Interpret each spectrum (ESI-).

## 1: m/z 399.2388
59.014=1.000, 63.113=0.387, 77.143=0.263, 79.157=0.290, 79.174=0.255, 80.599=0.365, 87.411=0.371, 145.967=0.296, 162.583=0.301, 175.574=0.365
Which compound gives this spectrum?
Composition C21H35O7-; not identified further. A better scan would help confirm this. Much of the strong signal is not assigned to this ion. The spectrum may be mixed. Elutes at 595 s. Energy setting: 30.

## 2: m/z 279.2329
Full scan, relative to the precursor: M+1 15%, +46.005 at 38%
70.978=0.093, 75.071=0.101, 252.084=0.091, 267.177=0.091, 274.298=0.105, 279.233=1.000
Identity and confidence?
Ion formula probably C18H31O2-. A better scan would help confirm this. Elutes at 595 s. Energy setting: 30.

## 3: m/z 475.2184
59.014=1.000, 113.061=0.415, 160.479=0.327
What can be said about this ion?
Composition C22H35O11-; not identified further. A better scan would help confirm this. Estimated probability 0.95. The spectrum may be mixed. Elutes at 596 s. Energy setting: 30.

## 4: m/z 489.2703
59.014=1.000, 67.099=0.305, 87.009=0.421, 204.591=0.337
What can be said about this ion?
Ion formula probably C24H41O10-. Another ion of the same compound would help confirm this. Estimated probability 0.70. The spectrum may be mixed. Elutes at 596 s. Energy setting: 30.

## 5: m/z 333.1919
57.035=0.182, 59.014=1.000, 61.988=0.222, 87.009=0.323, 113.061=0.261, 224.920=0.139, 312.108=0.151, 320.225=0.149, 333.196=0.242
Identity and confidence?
Ion formula probably C16H29O7-. A better scan would help confirm this. Estimated probability 0.78. The spectrum may be mixed. Elutes at 596 s. Energy setting: 30.

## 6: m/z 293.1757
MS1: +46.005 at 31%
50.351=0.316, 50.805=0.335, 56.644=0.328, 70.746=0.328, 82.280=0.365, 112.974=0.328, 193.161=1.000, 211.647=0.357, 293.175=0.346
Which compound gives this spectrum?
Composition C17H25O4-; not identified further. A better scan would help confirm this. Much of the strong signal is not assigned to this ion. Elutes at 596 s. Energy setting: 30.

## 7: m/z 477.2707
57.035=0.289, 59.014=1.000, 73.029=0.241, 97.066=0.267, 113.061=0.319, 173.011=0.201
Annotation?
Ion formula probably C23H41O10-. Another ion of the same compound would help confirm this. Estimated probability 0.59. The spectrum may be mixed. Elutes at 596 s. Energy setting: 30.

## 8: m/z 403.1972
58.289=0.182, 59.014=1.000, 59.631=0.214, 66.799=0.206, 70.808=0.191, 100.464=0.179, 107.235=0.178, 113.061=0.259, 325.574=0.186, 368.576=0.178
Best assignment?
Peaks explained: 113.061 C6H9O2-, 59.014 C2H3O2-. Ion formula probably C19H31O9-. Much of the strong signal is not assigned to this ion. The spectrum may be mixed. Elutes at 598 s. Energy setting: 30.

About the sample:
Species: Caenorhabditis elegans
MS platform: Thermo Orbitrap ID-X Tribrid
Genotype: osm-8(dr170) mutant
Material: whole worms (day 1 adults)
Time: day 1 adult
Method: negative mode lipidomics, C18
Medium: NGM plates with OP50, 51 mM NaCl
Sample metadata: sample source: C.Elegans tissue
Data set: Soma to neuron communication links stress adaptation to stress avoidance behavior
